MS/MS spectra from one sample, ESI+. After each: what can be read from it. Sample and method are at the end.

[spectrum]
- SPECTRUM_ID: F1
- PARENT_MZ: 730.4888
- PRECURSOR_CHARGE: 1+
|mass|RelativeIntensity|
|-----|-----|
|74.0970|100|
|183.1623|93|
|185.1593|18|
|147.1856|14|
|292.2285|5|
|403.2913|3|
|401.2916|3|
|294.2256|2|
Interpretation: Formula candidates: C42H68NO9+ (66% of fragment height). If right, neutral C42H67NO9, [M+H]+. If C42H68NO9+: peaks explained: 292.2285 C18H30NO2+, 74.0970 C4H12N+. RT 126 s.

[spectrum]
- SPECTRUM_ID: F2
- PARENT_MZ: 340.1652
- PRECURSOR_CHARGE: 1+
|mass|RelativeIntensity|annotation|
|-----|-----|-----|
|340.1655|100|precursor|
|296.1756|46|C18H22N3O+ (loss of CO2)|
|317.0619|10||
|279.1494|9|C18H19N2O+ (loss of CH3NO2)|
|268.1452|7|C16H18N3O+ (loss of C3H4O2)|
|86.0968|5|C5H12N+|
|70.0656|5|C4H8N+|
|84.0813|4|C5H10N+|
|227.1189|4|C14H15N2O+ (loss of C5H7NO2)|
|213.1035|4|C13H13N2O+ (loss of C6H9NO2)|
|144.0442|4|C9H6NO+ (loss of C10H16N2O2)|
|74.0967|3|C4H12N+|
|59.0496|3|C3H7O+|
|293.9984|3||
Interpretation: Best ion formula, uncertain: C19H22N3O3+. A better scan would help confirm this. Estimated probability 0.89. RT 127 s.

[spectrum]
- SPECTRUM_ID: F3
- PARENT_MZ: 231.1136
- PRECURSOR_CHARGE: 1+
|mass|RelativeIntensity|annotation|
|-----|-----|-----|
|231.1131|100|precursor|
|113.0713|63|C5H9N2O+ (loss of C8H6O)|
|213.1023|30|C13H13N2O+ (loss of H2O)|
|91.0548|29|C7H7+ (loss of C6H8N2O2)|
|203.1183|24|C12H15N2O+ (loss of CO)|
|189.1024|18|C11H13N2O+ (loss of C2H2O)|
|86.0607|17|C4H8NO+ (loss of C9H7NO)|
|129.0659|15|C5H9N2O2+ (loss of C8H6)|
|214.0865|15|C13H12NO2+ (loss of NH3)|
|186.0920|14|C12H12NO+ (loss of CH3NO)|
|84.0815|12|C5H10N+ (loss of C8H5NO2)|
|102.0916|11||
|114.0552|11|C5H8NO2+ (loss of C8H7N)|
|121.0649|9|C8H9O+ (loss of C5H6N2O)|
Interpretation: Best ion formula, uncertain: C13H15N2O2+. A better scan would help confirm this. Estimated probability 0.85. RT 128 s.

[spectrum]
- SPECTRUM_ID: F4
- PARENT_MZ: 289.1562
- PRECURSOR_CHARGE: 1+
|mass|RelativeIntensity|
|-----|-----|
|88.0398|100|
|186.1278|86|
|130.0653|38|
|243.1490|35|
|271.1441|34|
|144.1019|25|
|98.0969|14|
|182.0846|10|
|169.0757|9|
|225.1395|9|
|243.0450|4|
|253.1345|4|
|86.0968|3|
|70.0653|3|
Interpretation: Fragments with one fitting formula: 144.1019 C7H14NO2+, 130.0653 C9H8N+, 98.0969 C6H12N+, 88.0398 C3H6NO2+. RT 130 s.

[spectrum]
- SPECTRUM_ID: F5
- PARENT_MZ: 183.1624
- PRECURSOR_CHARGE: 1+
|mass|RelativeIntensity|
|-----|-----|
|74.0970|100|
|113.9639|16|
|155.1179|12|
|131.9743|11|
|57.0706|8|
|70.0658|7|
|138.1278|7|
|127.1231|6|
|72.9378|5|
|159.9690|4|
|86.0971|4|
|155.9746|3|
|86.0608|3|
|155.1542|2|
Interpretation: Fragments with one fitting formula: 138.1278 C9H16N+, 127.1231 C7H15N2+. RT 131 s.

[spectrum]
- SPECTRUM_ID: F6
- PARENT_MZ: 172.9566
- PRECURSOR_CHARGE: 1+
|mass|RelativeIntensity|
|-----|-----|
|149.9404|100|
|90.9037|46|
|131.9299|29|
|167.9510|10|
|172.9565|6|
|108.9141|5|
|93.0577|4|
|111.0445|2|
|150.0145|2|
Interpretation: Likely inorganic or metal-containing ion. Estimated probability 0.80. RT 133 s.

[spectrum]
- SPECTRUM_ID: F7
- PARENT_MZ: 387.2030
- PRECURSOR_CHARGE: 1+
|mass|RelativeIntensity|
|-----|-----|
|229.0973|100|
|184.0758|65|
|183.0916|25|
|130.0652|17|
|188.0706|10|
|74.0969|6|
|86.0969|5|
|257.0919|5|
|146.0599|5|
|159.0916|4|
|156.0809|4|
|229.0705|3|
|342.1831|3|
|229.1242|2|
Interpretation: Formula candidates: C20H27N4O4+ (79% of fragment height). If right, neutral C20H26N4O4, [M+H]+. If C20H27N4O4+: fragments: 257.0919 C14H13N2O3+, 229.0973 C13H13N2O2+, 188.0706 C11H10NO2+, 184.0758 C12H10NO+, 183.0916 C12H11N2+, 146.0599 C9H8NO+, 130.0652 C9H8N+, 86.0969 C5H12N+, 74.0969 C4H12N+. RT 137 s.

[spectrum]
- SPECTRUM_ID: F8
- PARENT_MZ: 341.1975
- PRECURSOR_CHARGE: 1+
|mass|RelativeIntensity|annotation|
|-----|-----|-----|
|240.1132|100|C14H14N3O+ (loss of C5H11NO)|
|220.2093|12||
|74.0970|11|C4H12N+|
|268.1078|7|C15H14N3O2+ (loss of C4H11N)|
|296.1382|3||
|303.3503|3||
|196.1177|3||
|89.0930|3||
|70.0602|2||
Interpretation: Best ion formula, uncertain: C19H25N4O2+. Another ion of the same compound would help confirm this. Estimated probability 0.68. RT 140 s.

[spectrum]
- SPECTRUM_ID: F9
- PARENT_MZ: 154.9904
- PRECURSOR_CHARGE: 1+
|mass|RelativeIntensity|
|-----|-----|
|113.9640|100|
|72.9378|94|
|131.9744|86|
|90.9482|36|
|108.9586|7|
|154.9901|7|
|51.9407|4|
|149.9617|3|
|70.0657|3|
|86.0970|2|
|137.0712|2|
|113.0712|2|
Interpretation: Likely inorganic or metal-containing ion. Estimated probability 0.80. RT 144 s.

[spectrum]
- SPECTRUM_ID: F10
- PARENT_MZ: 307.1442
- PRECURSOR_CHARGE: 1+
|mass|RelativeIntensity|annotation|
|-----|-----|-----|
|244.1120|100|C18H14N+ (loss of CH5NO2)|
|290.1174|40|C19H16NO2+ (loss of NH3)|
|230.0965|26|C17H12N+ (loss of C2H7NO2)|
|234.1277|18|C17H16N+ (loss of C2H3NO2)|
|130.0652|7|C9H8N+ indolylmethyl (quinolinium)|
|188.0707|7|C11H10NO2+ (loss of C8H9N)|
|272.1069|7|C19H14NO+ (loss of H2O + NH3)|
|144.0809|5|C10H10N+ (loss of C9H9NO2)|
|146.0601|5|C9H8NO+ (loss of C10H11NO)|
|231.1042|3||
|232.1122|3||
|246.1280|3||
|156.0808|2||
|91.0547|2||
Interpretation: Likely O=C(O)C1Cc2c([nH]c3ccccc23)C(Cc2ccccc2)N1 (C19H18N2O2, [M+H]+). Estimated probability 0.70. RT 145 s.
Possible structures for C19H18N2O2 [M+H]+ (probability): O=C(O)C1Cc2c([nH]c3ccccc23)C(Cc2ccccc2)N1 (0.70); none of these (0.30)

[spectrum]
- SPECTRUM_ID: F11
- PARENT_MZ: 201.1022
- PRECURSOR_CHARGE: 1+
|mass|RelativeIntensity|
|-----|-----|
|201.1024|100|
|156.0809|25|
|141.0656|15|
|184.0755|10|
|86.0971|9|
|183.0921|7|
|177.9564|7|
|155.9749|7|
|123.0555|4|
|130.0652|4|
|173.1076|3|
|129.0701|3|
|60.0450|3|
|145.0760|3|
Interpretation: Mass differences fit NH3 to 184.0755, H2O to 183.0921, CH3NO to 156.0809, C6H6 to 123.0555. Fragments with one fitting formula: 173.1076 C11H13N2+, 156.0809 C11H10N+, 145.0760 C9H9N2+, 130.0652 C9H8N+, 129.0701 C10H9+, 123.0555 C6H7N2O+, 86.0971 C5H12N+. RT 148 s.

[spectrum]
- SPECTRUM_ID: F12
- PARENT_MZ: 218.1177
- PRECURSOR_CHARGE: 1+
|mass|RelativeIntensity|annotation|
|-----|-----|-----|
|147.0441|100|C9H7O2+ (loss of C4H9N)|
|218.1175|88|precursor|
|98.0604|19|C5H8NO+ (loss of C8H8O)|
|72.0814|13|C4H10N+ (loss of C9H6O2)|
|194.9415|5||
|119.0493|4|C8H7O+ (loss of C5H9NO)|
|212.9519|4||
|55.0550|3||
|166.9450|3||
|70.0658|3||
|105.0338|2||
|147.0800|2||
|184.9561|2||
Interpretation: [M+H]+ of C13H15NO2; best candidate, uncertain: 3-(4-hydroxyphenyl)-1-pyrrolidin-1-ylprop-2-en-1-one, O=C(C=Cc1ccc(O)cc1)N1CCCC1. Estimated probability 0.64. RT 149 s.
Possible structures for C13H15NO2 [M+H]+ (probability): 3-(4-hydroxyphenyl)-1-pyrrolidin-1-ylprop-2-en-1-one, O=C(C=Cc1ccc(O)cc1)N1CCCC1 (0.64); none of these (0.36)

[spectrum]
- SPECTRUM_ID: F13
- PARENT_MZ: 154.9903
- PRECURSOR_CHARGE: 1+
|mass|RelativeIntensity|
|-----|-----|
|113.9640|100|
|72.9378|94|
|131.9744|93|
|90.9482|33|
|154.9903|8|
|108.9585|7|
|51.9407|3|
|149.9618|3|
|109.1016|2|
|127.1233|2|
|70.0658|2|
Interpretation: Likely inorganic or metal-containing ion. Estimated probability 0.80. RT 150 s.

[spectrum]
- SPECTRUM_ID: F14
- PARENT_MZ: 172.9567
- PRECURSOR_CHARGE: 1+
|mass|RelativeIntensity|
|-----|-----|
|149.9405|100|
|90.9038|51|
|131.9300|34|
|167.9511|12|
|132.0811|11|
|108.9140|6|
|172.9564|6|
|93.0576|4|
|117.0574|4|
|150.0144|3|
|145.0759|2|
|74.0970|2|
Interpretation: Likely inorganic or metal-containing ion. Estimated probability 0.80. RT 150 s.

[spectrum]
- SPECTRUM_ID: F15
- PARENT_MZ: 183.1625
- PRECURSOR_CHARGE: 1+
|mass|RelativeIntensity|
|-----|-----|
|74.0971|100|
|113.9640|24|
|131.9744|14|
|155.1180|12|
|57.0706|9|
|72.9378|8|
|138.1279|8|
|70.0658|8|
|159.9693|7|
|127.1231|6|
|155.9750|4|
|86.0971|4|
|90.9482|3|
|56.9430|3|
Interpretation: Fragments with one fitting formula: 138.1279 C9H16N+, 127.1231 C7H15N2+. RT 151 s.

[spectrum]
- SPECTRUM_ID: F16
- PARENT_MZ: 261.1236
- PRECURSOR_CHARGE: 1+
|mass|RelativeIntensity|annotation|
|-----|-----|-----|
|136.0758|100|C8H10NO+ (loss of C6H7NO2)|
|70.0658|89|C4H8N+ (loss of C10H9NO3)|
|120.0810|62|C8H10N+ (loss of C6H7NO3)|
|261.1227|39|precursor|
|107.0495|31|C7H7O+ (loss of C7H10N2O2)|
|98.0605|27|C5H8NO+ (loss of C9H9NO2)|
|86.0970|20|C5H12N+ (loss of C9H5NO3)|
|155.0816|16|C7H11N2O2+ (loss of C7H6O)|
|86.0606|9|C4H8NO+ (loss of C10H9NO2)|
|154.0739|7||
|216.1384|7||
|188.1435|6||
|233.1286|6|C13H17N2O2+ (loss of CO)|
|215.1185|6|C13H15N2O+ (loss of CH2O2)|
Interpretation: [M+H]+ of C14H16N2O3; probably cyclo(tyrosyl-prolyl), O=C1NC(Cc2ccc(O)cc2)C(=O)N2CCCC12 or a near isomer. Estimated probability 0.90. RT 152 s.
Possible structures for C14H16N2O3 [M+H]+ (probability): cyclo(tyrosyl-prolyl), O=C1NC(Cc2ccc(O)cc2)C(=O)N2CCCC12 (0.90); O=C1NC2CCCN(C2=O)C1Cc1ccc(O)cc1 (0.06); none of these (0.04)

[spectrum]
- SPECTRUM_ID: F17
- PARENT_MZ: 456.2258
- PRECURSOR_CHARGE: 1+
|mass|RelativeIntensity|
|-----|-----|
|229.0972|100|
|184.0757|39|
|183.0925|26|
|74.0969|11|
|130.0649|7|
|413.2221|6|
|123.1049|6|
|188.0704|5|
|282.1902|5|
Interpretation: Fragments with one fitting formula: 130.0649 C9H8N+, 74.0969 C4H12N+. Formula candidates: C26H31N3NaO3+ (87% of fragment height). RT 156 s.

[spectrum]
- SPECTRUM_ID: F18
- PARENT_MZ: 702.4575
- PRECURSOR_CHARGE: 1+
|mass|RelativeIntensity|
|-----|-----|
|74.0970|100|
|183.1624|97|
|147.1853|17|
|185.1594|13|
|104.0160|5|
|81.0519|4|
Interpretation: Fragments with one fitting formula: 74.0970 C4H12N+. Formula candidates: C40H64NO9+ (62% of fragment height). RT 157 s.

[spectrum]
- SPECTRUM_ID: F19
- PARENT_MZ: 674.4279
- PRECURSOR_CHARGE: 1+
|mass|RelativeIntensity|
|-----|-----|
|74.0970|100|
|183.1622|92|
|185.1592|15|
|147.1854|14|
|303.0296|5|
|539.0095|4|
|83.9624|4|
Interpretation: Fragments with one fitting formula: 74.0970 C4H12N+. Formula candidates: C38H60NO9+ (65% of fragment height). RT 159 s.

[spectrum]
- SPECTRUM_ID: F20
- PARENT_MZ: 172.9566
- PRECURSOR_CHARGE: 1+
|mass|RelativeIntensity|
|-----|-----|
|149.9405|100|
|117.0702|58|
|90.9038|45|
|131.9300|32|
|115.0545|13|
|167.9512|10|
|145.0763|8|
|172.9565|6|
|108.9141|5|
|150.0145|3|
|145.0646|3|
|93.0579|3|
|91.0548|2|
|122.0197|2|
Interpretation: Likely inorganic or metal-containing ion. Estimated probability 0.80. RT 159 s.

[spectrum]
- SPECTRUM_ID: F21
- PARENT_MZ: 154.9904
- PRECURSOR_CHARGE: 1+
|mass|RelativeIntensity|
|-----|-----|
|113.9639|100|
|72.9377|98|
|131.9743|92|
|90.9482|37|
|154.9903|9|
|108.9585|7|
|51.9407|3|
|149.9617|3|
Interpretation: Likely inorganic or metal-containing ion. Estimated probability 0.80. RT 164 s.

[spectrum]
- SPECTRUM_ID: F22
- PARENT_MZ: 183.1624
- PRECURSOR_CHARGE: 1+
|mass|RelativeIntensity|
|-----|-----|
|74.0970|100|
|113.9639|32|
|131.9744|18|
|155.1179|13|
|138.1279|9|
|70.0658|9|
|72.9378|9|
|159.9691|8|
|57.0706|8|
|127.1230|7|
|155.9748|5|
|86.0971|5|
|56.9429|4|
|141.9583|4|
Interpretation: Fragments with one fitting formula: 138.1279 C9H16N+, 127.1230 C7H15N2+. RT 165 s.

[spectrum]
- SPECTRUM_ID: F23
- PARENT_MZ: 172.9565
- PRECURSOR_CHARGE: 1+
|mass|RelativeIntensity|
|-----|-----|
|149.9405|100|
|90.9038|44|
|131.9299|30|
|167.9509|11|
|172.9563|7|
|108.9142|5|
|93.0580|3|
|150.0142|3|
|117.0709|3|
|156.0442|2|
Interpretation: Likely inorganic or metal-containing ion. Estimated probability 0.80. RT 167 s.

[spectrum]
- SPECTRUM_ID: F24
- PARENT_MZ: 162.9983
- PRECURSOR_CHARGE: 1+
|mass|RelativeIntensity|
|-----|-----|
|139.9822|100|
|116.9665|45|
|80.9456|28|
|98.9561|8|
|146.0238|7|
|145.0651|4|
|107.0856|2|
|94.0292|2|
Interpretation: Likely inorganic or metal-containing ion. Estimated probability 0.80. RT 168 s.

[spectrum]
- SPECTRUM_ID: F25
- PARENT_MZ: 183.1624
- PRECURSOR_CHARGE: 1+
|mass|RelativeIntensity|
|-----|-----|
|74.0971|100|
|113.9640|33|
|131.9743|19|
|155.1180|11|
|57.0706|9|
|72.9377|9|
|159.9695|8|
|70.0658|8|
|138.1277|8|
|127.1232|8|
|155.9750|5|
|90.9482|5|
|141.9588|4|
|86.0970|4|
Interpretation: Fragments with one fitting formula: 138.1277 C9H16N+, 127.1232 C7H15N2+. RT 170 s.

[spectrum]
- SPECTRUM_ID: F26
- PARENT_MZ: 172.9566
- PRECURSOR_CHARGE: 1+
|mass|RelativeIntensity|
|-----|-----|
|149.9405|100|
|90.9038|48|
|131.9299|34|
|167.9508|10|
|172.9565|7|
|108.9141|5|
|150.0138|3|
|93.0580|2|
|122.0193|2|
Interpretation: Likely inorganic or metal-containing ion. Estimated probability 0.80. RT 172 s.

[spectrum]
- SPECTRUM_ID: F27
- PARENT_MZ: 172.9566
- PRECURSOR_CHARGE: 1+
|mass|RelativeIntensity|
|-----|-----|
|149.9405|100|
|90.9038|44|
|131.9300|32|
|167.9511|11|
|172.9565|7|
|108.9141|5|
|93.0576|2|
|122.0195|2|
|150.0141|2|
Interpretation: Likely inorganic or metal-containing ion. Estimated probability 0.80. RT 180 s.

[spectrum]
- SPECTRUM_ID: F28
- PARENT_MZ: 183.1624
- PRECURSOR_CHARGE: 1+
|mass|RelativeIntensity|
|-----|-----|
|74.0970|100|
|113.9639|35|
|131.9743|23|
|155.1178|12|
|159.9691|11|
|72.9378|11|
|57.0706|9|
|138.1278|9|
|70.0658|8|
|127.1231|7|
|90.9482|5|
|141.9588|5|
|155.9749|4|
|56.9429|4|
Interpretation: Fragments with one fitting formula: 138.1278 C9H16N+, 127.1231 C7H15N2+, 74.0970 C4H12N+. RT 181 s.

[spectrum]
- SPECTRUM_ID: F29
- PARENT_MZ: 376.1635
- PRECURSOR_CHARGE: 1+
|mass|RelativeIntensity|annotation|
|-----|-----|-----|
|185.0709|100|C11H9N2O+ (loss of C9H14NNaO2)|
|213.0661|92|C12H9N2O2+ (loss of C8H14NNaO)|
|200.0712|32|C12H10NO2+ (loss of C8H13N2NaO)|
|330.1237|24||
|213.1026|21|C13H13N2O+ (loss of C7H10NNaO2)|
|120.0811|15|C8H10N+|
|121.0651|14|C8H9O+|
|74.0970|13|C4H12N+|
|144.0446|10|C9H6NO+|
|116.0709|10|C5H10NO2+|
|70.0658|9|C4H8N+|
|215.1183|9|C13H15N2O+ (loss of C7H8NNaO2)|
|231.1103|8|C11H16N2NaO2+ (loss of C9H7NO)|
|160.0390|7|C9H6NO2+|
Interpretation: Best ion formula, uncertain: C20H23N3NaO3+. Another ion of the same compound would help confirm this. Estimated probability 0.72. RT 183 s.

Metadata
Organism: Bacillus subtilis
Sample: treatment: sulfadimethoxine
Study: ChemProp2-Xenobiotic Metabolism
